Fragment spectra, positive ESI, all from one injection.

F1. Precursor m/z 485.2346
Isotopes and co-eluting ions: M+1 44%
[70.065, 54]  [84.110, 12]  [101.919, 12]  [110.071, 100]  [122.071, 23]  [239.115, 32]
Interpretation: Ion formula C20H33N6O8+; adduct and structure open. Class: Polypeptides. This scan alone may not settle the call. (p = 0.97). Retention 700 s. Energy setting: 50.
Peaks: 70.065 = C4H8N+; 110.071 = C5H8N3+; 122.071 = C6H8N3+; 239.115 = C12H17NO4+•

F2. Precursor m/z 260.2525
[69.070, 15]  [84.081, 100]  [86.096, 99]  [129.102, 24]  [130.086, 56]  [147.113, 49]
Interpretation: No formula scored well. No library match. The spectrum may be mixed. Retention 699 s. Energy setting: 50.

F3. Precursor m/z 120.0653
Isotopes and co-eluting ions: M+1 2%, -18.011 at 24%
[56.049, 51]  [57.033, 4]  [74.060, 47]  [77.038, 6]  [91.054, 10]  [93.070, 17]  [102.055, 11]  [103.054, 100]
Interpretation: Ion C4H10NO3+, likely [M+H]+ of C4H9NO3; structure open. Retention 699 s. Energy setting: 50.

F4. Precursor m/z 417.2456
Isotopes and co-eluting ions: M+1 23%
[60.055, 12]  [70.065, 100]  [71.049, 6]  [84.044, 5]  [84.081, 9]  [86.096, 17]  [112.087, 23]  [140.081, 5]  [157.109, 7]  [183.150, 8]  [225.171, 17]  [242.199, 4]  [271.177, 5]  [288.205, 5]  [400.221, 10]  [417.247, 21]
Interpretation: [M+H]+ of C17H32N6O6; a weak lead is Arg-Ile-Glu, CCC(C)C(NC(=O)C(N)CCCN=C(N)N)C(=O)NC(CCC(=O)O)C(=O)O or something close to it. (p = 0.51). Retention 699 s. Energy setting: 50.
Peaks: 70.065 = C4H8N+; 71.049 = C4H7O+; 84.044 = C4H6NO+; 84.081 = C5H10N+; 86.096 = C5H12N+; 112.087 = C5H10N3+; 140.081 = C6H10N3O+; 157.109 = C6H13N4O+; 183.150 = C10H19N2O+; 225.171 = C11H21N4O+; 271.177 = C12H23N4O3+; 417.247 = C17H33N6O6+ precursor
Ranked candidates for C17H32N6O6 [M+H]+: Arg-Ile-Glu, CCC(C)C(NC(=O)C(N)CCCN=C(N)N)C(=O)NC(CCC(=O)O)C(=O)O: 10%; none of these: 90%

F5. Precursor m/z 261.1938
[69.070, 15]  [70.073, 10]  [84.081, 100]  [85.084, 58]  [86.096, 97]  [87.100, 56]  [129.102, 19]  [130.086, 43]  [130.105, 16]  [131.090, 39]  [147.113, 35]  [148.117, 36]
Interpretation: Small ions: 147.113 C6H15N2O2+, 130.086 C6H12NO2+, 129.102 C6H13N2O+, 86.096 C5H12N+, 84.081 C5H10N+, 69.070 C5H9+. Commonly read as 86.096 (leucine or isoleucine immonium), 84.081 (lysine or pipecolate immonium), though other structures fit. No formula scored well. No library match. The spectrum may be mixed. Retention 700 s. Energy setting: 50.

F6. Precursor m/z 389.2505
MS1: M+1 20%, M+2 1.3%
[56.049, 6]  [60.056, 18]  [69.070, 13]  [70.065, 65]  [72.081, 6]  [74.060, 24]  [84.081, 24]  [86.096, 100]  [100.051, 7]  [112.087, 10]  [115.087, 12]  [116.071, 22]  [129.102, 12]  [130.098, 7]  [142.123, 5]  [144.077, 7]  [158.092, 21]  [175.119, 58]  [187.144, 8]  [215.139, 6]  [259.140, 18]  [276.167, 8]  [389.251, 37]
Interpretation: [M+H]+ of C16H32N6O5; a weak lead is Ile-Thr-Arg, CCC(C)C(N)C(=O)NC(C(=O)NC(CCCN=C(N)N)C(=O)O)C(C)O or something close to it. Class: Polypeptides. (p = 0.52). Retention 701 s. Energy setting: 50.
Peaks: 56.049 = C3H6N+; 69.070 = C5H9+; 70.065 = C4H8N+; 72.081 = C4H10N+; 74.060 = C3H8NO+; 84.081 = C5H10N+; 86.096 = C5H12N+; 100.051 = C3H6N3O+; 112.087 = C5H10N3+; 115.087 = C5H11N2O+; 116.071 = C5H10NO2+; 129.102 = C6H13N2O+; 130.098 = C5H12N3O+; 142.123 = C8H16NO+; 144.077 = C5H10N3O2+; 158.092 = C6H12N3O2+; 175.119 = C6H15N4O2+; 187.144 = C9H19N2O2+; 215.139 = C10H19N2O3+; 259.140 = C10H19N4O4+; 276.167 = C10H22N5O4+; 389.251 = C16H33N6O5+ precursor
Ranked candidates for C16H32N6O5 [M+H]+: Ile-Thr-Arg, CCC(C)C(N)C(=O)NC(C(=O)NC(CCCN=C(N)N)C(=O)O)C(C)O: 33%; leucylthreonylarginine, CC(C)CC(N)C(=O)NC(C(=O)NC(CCCN=C(N)N)C(=O)O)C(C)O: 3%; none of these: 64%

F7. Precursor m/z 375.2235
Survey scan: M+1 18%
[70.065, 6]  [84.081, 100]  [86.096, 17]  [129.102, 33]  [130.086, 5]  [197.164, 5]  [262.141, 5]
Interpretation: Ion C16H31N4O6+, likely [M+H]+ of C16H30N4O6; structure open. (p = 0.98). Retention 700 s. Energy setting: 50.
Peaks: 70.065 = C4H8N+; 84.081 = C5H10N+; 86.096 = C5H12N+; 129.102 = C6H13N2O+; 130.086 = C6H12NO2+; 197.164 = C11H21N2O+
Ranked candidates for C16H30N4O6 [M+H]+: isoleucylaspartyllysine, CCC(C)C(N)C(=O)NC(CC(=O)O)C(=O)NC(CCCCN)C(=O)O: 24%; leucylaspartyllysine, CC(C)CC(N)C(=O)NC(CC(=O)O)C(=O)NC(CCCCN)C(=O)O: 7%; none of these: 69%

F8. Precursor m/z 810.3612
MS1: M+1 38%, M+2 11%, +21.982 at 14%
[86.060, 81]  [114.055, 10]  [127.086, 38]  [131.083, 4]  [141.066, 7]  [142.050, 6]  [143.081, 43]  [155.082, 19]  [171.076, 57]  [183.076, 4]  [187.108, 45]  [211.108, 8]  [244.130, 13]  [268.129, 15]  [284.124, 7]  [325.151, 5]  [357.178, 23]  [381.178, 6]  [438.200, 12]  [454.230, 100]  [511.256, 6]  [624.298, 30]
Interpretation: Ion C34H52N9O14+, likely [M+H]+ of C34H51N9O14; structure open. (p = 0.76). Retention 701 s. Energy setting: 50.
Peaks: 86.060 = C4H8NO+; 114.055 = C5H8NO2+; 127.086 = C6H11N2O+; 141.066 = C6H9N2O2+; 142.050 = C6H8NO3+; 143.081 = C6H11N2O2+; 171.076 = C7H11N2O3+; 183.076 = C8H11N2O3+; 187.108 = C8H15N2O3+; 211.108 = C10H15N2O3+; 268.129 = C12H18N3O4+; 284.124 = C12H18N3O5+; 357.178 = C16H21N8O2+; 381.178 = C18H21N8O2+; 438.200 = C20H24N9O3+
Ranked candidates for C34H51N9O14 [M+H]+: CC(NC(=O)C1CCCN1C(=O)CNC(=O)C1CC(O)CN1C(=O)C1CCCN1C(=O)CNC(=O)C1CC(O)CN1C(=O)C(CCC(=O)O)NC(=O)CN)C(=O)O (in silico): 14%; none of these: 86%

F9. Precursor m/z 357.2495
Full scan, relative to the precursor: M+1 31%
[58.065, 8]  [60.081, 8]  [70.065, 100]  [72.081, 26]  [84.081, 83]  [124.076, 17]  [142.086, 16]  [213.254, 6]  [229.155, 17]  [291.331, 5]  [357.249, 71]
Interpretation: Ion C17H33N4O4+, likely [M+H]+ of C17H32N4O4; structure open. (p = 0.74). Retention 701 s. Energy setting: 50.
Peaks: 58.065 = C3H8N+; 60.081 = C3H10N+; 70.065 = C4H8N+; 72.081 = C4H10N+; 84.081 = C5H10N+; 124.076 = C7H10NO+; 142.086 = C7H12NO2+; 229.155 = C11H21N2O3+; 357.249 = C17H33N4O4+ precursor

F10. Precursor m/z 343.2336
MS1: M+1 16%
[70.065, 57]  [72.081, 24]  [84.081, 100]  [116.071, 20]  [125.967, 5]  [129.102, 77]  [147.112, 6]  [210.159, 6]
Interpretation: [M+H]+ of C16H30N4O4; a weak lead is Lys-Val-Pro, CC(C)C(NC(=O)C(N)CCCCN)C(=O)N1CCCC1C(=O)O or something close to it. Class: Carboxylic acids and derivatives. (p = 0.50). Retention 700 s. Energy setting: 50.
Peaks: 70.065 = C4H8N+; 72.081 = C4H10N+; 84.081 = C5H10N+; 116.071 = C5H10NO2+; 129.102 = C6H13N2O+; 147.112 = C6H15N2O2+
Ranked candidates for C16H30N4O4 [M+H]+: Lys-Val-Pro, CC(C)C(NC(=O)C(N)CCCCN)C(=O)N1CCCC1C(=O)O: 38%; Val-Lys-Pro, CC(C)C(N)C(=O)NC(CCCCN)C(=O)N1CCCC1C(=O)O: 3%; none of these: 59%

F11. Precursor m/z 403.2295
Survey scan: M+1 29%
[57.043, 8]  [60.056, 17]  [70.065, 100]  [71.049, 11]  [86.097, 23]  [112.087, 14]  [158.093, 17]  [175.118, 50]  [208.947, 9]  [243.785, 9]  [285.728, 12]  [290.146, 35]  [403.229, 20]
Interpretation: [M+H]+ of C16H30N6O6; a weak lead is leucylaspartylarginine, CC(C)CC(N)C(=O)NC(CC(=O)O)C(=O)NC(CCCN=C(N)N)C(=O)O or something close to it. Class: Polypeptides. (p = 0.52). Retention 699 s. Energy setting: 50.
Peaks: 70.065 = C4H8N+; 71.049 = C4H7O+; 86.097 = C5H12N+; 112.087 = C5H10N3+; 158.093 = C6H12N3O2+; 175.118 = C6H15N4O2+; 290.146 = C10H20N5O5+; 403.229 = C16H31N6O6+ precursor

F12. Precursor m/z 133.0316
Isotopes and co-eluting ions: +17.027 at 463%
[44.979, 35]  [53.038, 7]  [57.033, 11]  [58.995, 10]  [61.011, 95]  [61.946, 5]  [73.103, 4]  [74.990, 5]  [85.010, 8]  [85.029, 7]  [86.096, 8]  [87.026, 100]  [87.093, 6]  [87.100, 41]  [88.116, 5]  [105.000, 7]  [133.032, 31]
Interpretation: Ion C5H9O2S+, likely [M+H]+ of C5H8O2S; structure open. (p = 0.73). Retention 701 s. Energy setting: 50.
Peaks: 44.979 = CHS+; 53.038 = C4H5+; 57.033 = C3H5O+; 58.995 = C2H3S+; 61.011 = C2H5S+; 74.990 = C2H3OS+; 85.010 = C4H5S+; 85.029 = C4H5O2+; 87.026 = C4H7S+; 105.000 = C3H5O2S+; 133.032 = C5H9O2S+ precursor
Ranked candidates for C5H8O2S [M+H]+: 3-methylsulfanyloxolan-2-one, CSC1CCOC1=O: 19%; none of these: 81%

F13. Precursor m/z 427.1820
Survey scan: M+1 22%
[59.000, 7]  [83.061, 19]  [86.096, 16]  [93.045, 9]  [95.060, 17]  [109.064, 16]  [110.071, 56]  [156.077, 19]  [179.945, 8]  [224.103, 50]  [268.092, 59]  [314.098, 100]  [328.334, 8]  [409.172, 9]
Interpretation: Mass differences fit C8H13NO5 to 224.103. Small ions: 156.077 C6H10N3O2+, 110.071 C5H8N3+, 95.060 C5H7N2+, 93.045 C5H5N2+, 86.096 C5H12N+, 83.061 C4H7N2+. Commonly read as 110.071 (histidine immonium), 86.096 (leucine or isoleucine immonium), though other structures fit. No formula scored well. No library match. Retention 699 s. Energy setting: 50.

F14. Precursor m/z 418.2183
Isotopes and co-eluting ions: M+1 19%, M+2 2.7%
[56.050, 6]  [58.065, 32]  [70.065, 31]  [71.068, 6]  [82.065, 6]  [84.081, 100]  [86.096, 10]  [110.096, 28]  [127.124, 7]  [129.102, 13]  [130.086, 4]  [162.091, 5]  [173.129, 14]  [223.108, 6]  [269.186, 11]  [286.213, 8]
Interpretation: Formula candidates: C18H32N3O8+ 0.67. The first would be C18H31N3O8 as [M+H]+. Under C18H32N3O8+: fragment formulas: 286.213 C14H28N3O3+, 269.186 C14H25N2O3+, 223.108 C11H15N2O3+, 173.129 C8H17N2O2+, 162.091 C10H12NO+, 130.086 C6H12NO2+, 129.102 C6H13N2O+, 127.124 C7H15N2+, 110.096 C7H12N+, 86.096 C5H12N+, 84.081 C5H10N+, 82.065 C5H8N+, 70.065 C4H8N+, 58.065 C3H8N+, 56.050 C3H6N+. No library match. Retention 700 s. Energy setting: 50.

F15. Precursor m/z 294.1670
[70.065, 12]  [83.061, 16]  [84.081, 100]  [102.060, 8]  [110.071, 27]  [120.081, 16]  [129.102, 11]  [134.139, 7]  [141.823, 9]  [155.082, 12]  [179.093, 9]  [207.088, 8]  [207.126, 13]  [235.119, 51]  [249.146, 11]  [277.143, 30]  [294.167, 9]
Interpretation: Best ion formula, uncertain: C12H20N7O2+. (p = 0.62). Retention 701 s. Energy setting: 50.
Peaks: 70.065 = C4H8N+; 83.061 = C4H7N2+; 84.081 = C5H10N+; 110.071 = C5H8N3+; 120.081 = C8H10N+; 129.102 = C6H13N2O+; 155.082 = C7H11N2O2+; 179.093 = C8H11N4O+; 207.088 = C9H11N4O2+; 235.119 = C11H15N4O2+; 249.146 = C11H17N6O+; 294.167 = C12H20N7O2+ precursor

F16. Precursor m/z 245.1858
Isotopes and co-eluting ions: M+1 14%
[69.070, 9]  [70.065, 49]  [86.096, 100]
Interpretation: [M+H]+ of C12H24N2O3; a weak lead is H-Leu-Ile-OH, CCC(C)C(NC(=O)C(N)CC(C)C)C(=O)O or something close to it. Class: Carboxylic acids and derivatives. (p = 0.57). Retention 701 s. Energy setting: 50.
Peaks: 69.070 = C5H9+; 70.065 = C4H8N+; 86.096 = C5H12N+

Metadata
Species: Escherichia coli
Acquired on: Thermo Orbitrap Exploris 240
Sample metadata: dose: 4x MIC; strain: clinical isolate; time: 4 h; material: culture supernatant
Title: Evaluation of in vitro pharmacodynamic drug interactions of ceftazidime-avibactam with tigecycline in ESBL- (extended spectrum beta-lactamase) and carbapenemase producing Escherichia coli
